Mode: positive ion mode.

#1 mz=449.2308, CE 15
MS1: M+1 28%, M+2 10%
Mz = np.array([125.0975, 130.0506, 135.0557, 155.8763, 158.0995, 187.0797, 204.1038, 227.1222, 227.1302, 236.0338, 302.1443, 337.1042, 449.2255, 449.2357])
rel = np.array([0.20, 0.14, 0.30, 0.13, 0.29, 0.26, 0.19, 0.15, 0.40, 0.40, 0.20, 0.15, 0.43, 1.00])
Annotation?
Fragments with one fitting formula: 125.0975 C8H13O+. Formula candidates: C20H37N2O7S+, score 0.12. tR 4.2 min.

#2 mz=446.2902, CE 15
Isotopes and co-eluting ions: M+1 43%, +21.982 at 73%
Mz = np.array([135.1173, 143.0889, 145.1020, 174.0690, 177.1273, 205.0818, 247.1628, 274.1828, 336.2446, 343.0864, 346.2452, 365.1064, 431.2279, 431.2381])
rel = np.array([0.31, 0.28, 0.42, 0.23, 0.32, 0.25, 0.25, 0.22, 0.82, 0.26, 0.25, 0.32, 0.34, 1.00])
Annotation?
Fragments with one fitting formula: 145.1020 C11H13+, 135.1173 C10H15+. tR 7.5 min.

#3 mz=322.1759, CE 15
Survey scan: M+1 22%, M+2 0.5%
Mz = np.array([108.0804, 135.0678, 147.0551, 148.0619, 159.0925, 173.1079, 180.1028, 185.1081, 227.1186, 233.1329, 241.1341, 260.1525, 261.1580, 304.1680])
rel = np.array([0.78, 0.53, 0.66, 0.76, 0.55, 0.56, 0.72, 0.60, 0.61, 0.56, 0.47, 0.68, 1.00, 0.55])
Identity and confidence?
Ion formula probably C16H24N3O4+. tR 5.5 min.
Fragment ions: 108.0804: C7H10N+; 147.0551: C8H7N2O+; 148.0619: C5H10NO4+; 159.0925: C10H11N2+; 173.1079: C11H13N2+; 180.1028: C10H14NO2+; 185.1081: C12H13N2+; 227.1186: C14H15N2O+ (C2H9NO3 lost); 241.1341: C15H17N2O+ (CH7NO3 lost); 261.1580: C15H21N2O2+ (CH3NO2 lost); 304.1680: C16H22N3O3+ (H2O lost)

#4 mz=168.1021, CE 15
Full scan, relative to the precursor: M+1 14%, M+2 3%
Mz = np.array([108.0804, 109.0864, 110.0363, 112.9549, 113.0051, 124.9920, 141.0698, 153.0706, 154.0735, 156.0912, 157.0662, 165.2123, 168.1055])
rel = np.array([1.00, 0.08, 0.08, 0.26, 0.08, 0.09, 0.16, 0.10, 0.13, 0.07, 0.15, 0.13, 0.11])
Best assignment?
Ion formula probably C9H14NO2+. tR 4.7 min.
Fragment ions: 108.0804: C7H10N+ (C2H4O2 lost)

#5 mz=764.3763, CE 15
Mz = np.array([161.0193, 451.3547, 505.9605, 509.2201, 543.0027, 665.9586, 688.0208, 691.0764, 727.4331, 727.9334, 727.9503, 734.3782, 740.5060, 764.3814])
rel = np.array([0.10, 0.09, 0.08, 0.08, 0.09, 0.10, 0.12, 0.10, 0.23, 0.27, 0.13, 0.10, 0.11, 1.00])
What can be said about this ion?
Reads as multiply charged ion. Another ion of the same compound would help confirm this. The spectrum may be mixed. tR 13.2 min.

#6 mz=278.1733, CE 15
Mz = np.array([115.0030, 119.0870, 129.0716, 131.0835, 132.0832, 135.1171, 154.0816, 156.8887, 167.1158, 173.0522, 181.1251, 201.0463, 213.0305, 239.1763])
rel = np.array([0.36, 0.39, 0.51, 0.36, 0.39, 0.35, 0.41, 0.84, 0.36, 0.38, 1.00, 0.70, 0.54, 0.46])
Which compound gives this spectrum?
Fragments with one fitting formula: 135.1171 C10H15+. The spectrum may be mixed. tR 7.5 min.

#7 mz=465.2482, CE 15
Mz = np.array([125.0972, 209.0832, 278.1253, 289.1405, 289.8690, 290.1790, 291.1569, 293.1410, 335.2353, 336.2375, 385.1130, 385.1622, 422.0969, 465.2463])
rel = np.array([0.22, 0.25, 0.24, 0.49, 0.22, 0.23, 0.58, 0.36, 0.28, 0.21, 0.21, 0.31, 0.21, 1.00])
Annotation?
Fragments with one fitting formula: 125.0972 C8H13O+. The spectrum may be mixed. tR 4.5 min.

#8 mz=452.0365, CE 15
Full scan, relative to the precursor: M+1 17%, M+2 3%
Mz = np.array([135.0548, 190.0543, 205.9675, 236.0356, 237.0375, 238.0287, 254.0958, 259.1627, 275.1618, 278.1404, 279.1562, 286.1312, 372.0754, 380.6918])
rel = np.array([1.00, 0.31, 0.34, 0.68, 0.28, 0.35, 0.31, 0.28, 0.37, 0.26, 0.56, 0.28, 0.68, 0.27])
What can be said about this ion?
[M+H]+ of C16H14F3N3O5S2; a weak lead is Cc1c(OCC(F)(F)F)ccnc1CSc1nc2ccc(OS(=O)(=O)O)cc2[nH]1 or something close to it. What was isolated is the M+2 isotope of that ion. tR 4.1 min.

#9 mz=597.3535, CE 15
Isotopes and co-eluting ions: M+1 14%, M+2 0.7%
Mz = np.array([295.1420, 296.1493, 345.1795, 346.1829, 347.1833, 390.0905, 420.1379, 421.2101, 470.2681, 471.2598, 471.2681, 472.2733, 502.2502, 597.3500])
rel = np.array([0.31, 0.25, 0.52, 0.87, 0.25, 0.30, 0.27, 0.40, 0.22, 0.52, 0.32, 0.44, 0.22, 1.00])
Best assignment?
Not annotated. tR 6.3 min.

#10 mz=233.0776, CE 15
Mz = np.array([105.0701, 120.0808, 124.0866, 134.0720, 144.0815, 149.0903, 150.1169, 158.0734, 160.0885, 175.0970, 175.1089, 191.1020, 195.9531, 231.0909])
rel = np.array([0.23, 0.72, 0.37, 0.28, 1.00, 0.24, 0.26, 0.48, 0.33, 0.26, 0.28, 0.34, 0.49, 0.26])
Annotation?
Fragments with one fitting formula: 105.0701 C8H9+. The spectrum may be mixed. tR 10.8 min.

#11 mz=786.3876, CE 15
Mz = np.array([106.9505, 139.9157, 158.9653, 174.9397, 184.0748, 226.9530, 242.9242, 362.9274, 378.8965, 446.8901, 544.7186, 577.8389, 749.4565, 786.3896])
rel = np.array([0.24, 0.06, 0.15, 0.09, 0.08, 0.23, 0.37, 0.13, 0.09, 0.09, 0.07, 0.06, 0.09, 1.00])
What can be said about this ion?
Reads as multiply charged ion. Another ion of the same compound would help confirm this. The spectrum may be mixed. tR 13.2 min.

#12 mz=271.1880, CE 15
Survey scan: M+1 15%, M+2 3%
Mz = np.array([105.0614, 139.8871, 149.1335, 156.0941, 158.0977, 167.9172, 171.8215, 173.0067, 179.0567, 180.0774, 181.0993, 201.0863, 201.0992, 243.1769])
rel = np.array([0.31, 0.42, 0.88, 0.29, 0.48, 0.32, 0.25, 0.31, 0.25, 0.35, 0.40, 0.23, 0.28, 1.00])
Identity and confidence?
Unknown. tR 8.3 min.

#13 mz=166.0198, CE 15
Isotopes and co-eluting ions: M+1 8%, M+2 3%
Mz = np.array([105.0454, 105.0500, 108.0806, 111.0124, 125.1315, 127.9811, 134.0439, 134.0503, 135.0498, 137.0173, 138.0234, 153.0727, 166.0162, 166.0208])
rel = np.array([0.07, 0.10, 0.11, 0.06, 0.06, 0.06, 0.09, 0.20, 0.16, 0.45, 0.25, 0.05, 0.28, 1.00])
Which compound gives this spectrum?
Unassigned. tR 4.4 min.

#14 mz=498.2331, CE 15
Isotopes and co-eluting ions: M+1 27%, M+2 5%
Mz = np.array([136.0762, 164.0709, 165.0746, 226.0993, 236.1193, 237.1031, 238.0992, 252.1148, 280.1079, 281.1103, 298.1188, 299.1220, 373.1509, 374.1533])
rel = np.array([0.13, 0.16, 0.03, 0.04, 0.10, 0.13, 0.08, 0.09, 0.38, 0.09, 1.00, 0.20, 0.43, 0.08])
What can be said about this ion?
Ion formula probably C25H32N5O6+. tR 7.1 min.
Fragment ions: 136.0762: C8H10NO+; 164.0709: C9H10NO2+; 236.1193: C15H14N3+; 237.1031: C15H13N2O+; 280.1079: C16H14N3O2+; 298.1188: C16H16N3O3+; 373.1509: C18H21N4O5+

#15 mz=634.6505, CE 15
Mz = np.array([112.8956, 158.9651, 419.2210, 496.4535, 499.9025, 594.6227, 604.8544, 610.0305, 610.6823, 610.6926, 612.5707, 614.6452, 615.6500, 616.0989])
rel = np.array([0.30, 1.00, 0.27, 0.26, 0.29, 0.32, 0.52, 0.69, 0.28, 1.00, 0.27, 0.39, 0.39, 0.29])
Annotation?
Mass differences fit HF to 614.6452. The spectrum may be mixed. tR 12.9 min.

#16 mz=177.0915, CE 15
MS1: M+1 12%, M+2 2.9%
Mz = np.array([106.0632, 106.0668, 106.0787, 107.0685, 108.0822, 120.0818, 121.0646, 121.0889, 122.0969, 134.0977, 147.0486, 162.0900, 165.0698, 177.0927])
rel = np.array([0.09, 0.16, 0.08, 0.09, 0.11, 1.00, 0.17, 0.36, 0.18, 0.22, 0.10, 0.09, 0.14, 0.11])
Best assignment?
Fragments with one fitting formula: 120.0818 C8H10N+, 108.0822 C7H10N+. tR 6.6 min.

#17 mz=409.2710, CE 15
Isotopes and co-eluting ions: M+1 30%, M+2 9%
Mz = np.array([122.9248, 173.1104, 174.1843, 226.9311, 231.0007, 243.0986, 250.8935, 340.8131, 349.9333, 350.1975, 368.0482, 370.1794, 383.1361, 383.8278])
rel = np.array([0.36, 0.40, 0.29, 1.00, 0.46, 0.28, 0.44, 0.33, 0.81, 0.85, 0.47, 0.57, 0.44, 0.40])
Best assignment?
Mass differences fit C3H9N to 350.1975. Fragments with one fitting formula: 174.1843 C10H24NO+. tR 10.7 min.

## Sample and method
Acquired on: Waters SYNAPT G2-S
